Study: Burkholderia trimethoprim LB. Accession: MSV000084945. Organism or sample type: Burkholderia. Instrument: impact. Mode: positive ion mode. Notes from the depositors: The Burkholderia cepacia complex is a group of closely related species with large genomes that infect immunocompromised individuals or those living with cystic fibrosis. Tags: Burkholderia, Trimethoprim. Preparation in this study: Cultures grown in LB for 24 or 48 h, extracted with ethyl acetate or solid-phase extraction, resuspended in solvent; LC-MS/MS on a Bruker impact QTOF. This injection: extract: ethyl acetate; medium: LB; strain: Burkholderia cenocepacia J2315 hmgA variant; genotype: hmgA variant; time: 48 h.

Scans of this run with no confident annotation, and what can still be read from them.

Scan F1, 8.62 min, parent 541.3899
(88.0751, 8)|(99.0793, 5) "C6H11O+"|(105.1025, 8)|(115.0751, 7) "C6H11O2+"|(117.0903, 100) "C6H13O2+"|(118.0940, 8)|(175.1322, 57) "C9H19O3+"|(233.1752, 26) "C12H25O4+"|(291.2159, 10) "C15H31O5+"|(541.3949, 17) "C27H57O10+ precursor"
ID: Tentatively PPG (9), CC(O)COC(C)COC(C)COC(C)COC(C)COC(C)COC(C)COC(C)COC(C)CO (C27H56O10, [M+H]+). Likely class: Organooxygen compounds.
Chance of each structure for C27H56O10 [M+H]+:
PPG (9), CC(O)COC(C)COC(C)COC(C)COC(C)COC(C)COC(C)COC(C)COC(C)CO (0.66)
not listed (0.34)

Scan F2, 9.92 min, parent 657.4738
(99.0801, 6) "C6H11O+"|(115.0754, 9) "C6H11O2+"|(117.0905, 100) "C6H13O2+"|(118.0933, 7)|(119.0491, 10) "C8H7O+"|(175.0150, 21)|(175.1324, 70) "C9H19O3+"|(176.1364, 6)|(224.2371, 24)|(231.0779, 8)|(233.1742, 40) "C12H25O4+"|(234.1774, 7)|(267.1202, 10)|(270.2414, 25)|(291.2159, 18) "C15H31O5+"|(331.1304, 63)|(332.1351, 14)|(349.2564, 9)|(387.1928, 63)|(388.1958, 14)|(657.4810, 20) "C33H69O12+ precursor"
ID: Best ion formula, uncertain: C33H69O12+. This spectrum alone may not be enough to confirm it.
Chance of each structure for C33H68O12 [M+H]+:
PPG (11), CC(O)COC(C)COC(C)COC(C)COC(C)COC(C)COC(C)COC(C)COC(C)COC(C)COC(C)CO (0.45)
not listed (0.55)

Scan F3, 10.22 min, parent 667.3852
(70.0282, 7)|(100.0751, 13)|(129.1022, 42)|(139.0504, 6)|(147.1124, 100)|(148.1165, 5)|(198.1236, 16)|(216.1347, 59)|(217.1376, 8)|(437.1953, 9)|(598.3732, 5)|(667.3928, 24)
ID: Small ions: 147.1124 C6H15N2O2+, 129.1022 C6H13N2O+, 100.0751 C5H10NO+, 70.0282 C3H4NO+.

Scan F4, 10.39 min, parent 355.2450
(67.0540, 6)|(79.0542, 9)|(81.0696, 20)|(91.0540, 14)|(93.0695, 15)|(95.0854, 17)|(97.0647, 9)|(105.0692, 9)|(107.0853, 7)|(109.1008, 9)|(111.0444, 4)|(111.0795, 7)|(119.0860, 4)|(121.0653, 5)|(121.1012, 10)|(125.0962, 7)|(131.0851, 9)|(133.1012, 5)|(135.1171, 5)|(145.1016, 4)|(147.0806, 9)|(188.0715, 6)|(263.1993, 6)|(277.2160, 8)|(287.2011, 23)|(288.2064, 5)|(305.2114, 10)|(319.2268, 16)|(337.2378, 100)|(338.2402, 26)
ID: Likely formula C20H34O5 ([M+H]+, ion C20H35O5+).

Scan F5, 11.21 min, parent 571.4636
(86.0961, 40) "C5H12N+"|(132.1019, 85) "C6H14NO2+"|(133.1047, 7)|(240.2330, 5)|(286.2382, 100)|(287.2420, 17)
ID: Ion formula C32H63N2O6+; adduct and structure open. Likely class: Carboxylic acids and derivatives.

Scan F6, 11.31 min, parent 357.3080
(70.0648, 60) "C4H8N+"|(88.0755, 4)|(100.0752, 4) "C5H10NO+"|(112.0753, 52) "C6H10NO+"|(119.0487, 22) "C8H7O+"|(129.1021, 28) "C6H13N2O+"|(147.1121, 8) "C6H15N2O2+"|(268.2633, 6) "C17H34NO+ (loss of C3H7NO2)"|(280.2618, 5)|(337.3214, 6)|(339.3012, 100)|(340.3024, 17)|(355.3318, 13)|(357.3108, 26) "C20H41N2O3+ precursor"
ID: Likely formula C20H40N2O3 ([M+H]+, ion C20H41N2O3+).

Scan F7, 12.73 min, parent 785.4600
(261.0407, 1)|(335.1148, 1)|(353.3063, 2) "C25H39N+•"|(727.4585, 4) "C38H64N4NaO8+ (loss of C2H2O2)"|(785.4649, 100) "C40H66N4NaO10+ precursor"
ID: Best ion formula, uncertain: C40H66N4NaO10+.

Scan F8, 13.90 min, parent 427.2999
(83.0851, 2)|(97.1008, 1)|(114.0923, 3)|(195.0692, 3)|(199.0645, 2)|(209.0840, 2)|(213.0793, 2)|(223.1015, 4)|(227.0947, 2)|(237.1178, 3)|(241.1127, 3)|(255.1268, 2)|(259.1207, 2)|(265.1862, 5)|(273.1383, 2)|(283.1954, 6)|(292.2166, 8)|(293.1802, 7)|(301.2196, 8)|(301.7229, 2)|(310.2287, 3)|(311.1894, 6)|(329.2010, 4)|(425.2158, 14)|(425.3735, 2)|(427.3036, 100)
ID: Small ions: 97.1008 C7H13+, 83.0851 C6H11+.

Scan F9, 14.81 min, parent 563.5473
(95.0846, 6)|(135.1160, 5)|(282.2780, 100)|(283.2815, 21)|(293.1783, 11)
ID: The ion at 282.2780 would be the monomer if this is a proton-bound dimer. Tentative formulas, best first: C36H71N2O2+ (54% of fragment height).

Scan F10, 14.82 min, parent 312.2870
(71.0849, 5) "C5H11+"|(74.0594, 100) "C3H8NO+"|(95.0848, 11) "C7H11+"|(109.1006, 8) "C8H13+"|(239.2364, 9) "C16H31O+ (loss of C3H7NO)"|(312.2894, 31) "C19H38NO2+ precursor"
ID: [M+H]+ of C19H37NO2; a weak lead is N-(2-oxopropyl)hexadecanamide, CCCCCCCCCCCCCCCC(=O)NCC(C)=O or something close to it.
Chance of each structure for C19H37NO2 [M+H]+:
N-(2-oxopropyl)hexadecanamide, CCCCCCCCCCCCCCCC(=O)NCC(C)=O (0.42)
N-(3-oxopropyl)hexadecanamide, CCCCCCCCCCCCCCCC(=O)NCCC=O (0.04)
not listed (0.54)

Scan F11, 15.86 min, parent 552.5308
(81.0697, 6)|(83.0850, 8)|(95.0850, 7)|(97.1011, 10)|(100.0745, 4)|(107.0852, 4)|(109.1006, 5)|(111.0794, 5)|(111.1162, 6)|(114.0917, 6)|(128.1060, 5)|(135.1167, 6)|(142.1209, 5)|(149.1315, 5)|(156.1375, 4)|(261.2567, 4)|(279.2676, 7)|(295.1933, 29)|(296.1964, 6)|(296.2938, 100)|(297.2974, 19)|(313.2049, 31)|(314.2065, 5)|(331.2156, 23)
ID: Best ion formula, uncertain: C35H70NO3+.

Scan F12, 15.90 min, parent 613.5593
(70.0642, 5) "C4H8N+"|(115.0864, 13) "C5H11N2O+"|(116.0709, 5) "C5H10NO2+"|(318.2763, 100) "C19H37NNaO+"|(319.2795, 20)|(611.4988, 10)
ID: Probably FA 19:1 amide, C19H37NO, as [2M+Na]+. This ion alone may not settle the call.

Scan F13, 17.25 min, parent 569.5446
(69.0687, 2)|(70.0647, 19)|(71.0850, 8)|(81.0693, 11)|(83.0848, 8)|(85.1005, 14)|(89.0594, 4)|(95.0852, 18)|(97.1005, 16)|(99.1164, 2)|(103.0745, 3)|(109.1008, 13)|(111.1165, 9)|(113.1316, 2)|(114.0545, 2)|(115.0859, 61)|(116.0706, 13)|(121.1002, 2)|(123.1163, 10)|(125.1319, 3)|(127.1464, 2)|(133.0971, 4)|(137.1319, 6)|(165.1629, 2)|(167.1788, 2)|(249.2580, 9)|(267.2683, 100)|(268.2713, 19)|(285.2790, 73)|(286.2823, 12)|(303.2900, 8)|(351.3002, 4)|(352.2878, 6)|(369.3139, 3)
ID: Small ions: 137.1319 C10H17+, 123.1163 C9H15+, 116.0706 C5H10NO2+, 115.0859 C5H11N2O+, 111.1165 C8H15+, 109.1008 C8H13+, 97.1005 C7H13+, 95.0852 C7H11+, 85.1005 C6H13+, 81.0693 C6H9+, 71.0850 C5H11+, 70.0647 C4H8N+. Possible markers: 70.0647 (proline immonium).

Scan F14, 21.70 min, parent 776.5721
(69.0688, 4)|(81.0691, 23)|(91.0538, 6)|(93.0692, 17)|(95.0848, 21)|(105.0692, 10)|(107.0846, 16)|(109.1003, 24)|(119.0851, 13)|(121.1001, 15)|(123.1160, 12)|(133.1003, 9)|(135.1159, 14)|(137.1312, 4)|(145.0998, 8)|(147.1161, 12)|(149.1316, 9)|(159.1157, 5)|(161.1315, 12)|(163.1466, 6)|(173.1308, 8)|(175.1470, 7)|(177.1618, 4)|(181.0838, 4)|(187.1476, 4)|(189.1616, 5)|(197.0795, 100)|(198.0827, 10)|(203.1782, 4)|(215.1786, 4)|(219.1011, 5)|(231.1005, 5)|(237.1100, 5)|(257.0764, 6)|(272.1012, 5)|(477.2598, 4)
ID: Small ions: 147.1161 C11H15+, 119.0851 C9H11+, 105.0692 C8H9+, 93.0692 C7H9+, 91.0538 C7H7+.

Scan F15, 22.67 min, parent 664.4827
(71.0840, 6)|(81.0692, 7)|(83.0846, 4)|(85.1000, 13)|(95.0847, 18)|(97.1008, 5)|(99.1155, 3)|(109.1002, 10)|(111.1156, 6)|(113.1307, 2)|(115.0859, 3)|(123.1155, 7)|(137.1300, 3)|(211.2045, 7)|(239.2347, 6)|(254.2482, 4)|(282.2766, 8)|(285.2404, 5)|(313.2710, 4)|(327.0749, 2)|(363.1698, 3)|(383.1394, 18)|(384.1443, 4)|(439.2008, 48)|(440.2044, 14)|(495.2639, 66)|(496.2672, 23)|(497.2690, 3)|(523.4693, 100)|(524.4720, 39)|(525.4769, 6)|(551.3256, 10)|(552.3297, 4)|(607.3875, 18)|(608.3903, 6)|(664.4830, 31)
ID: Ion formula C35H71NO8P+; adduct and structure open.
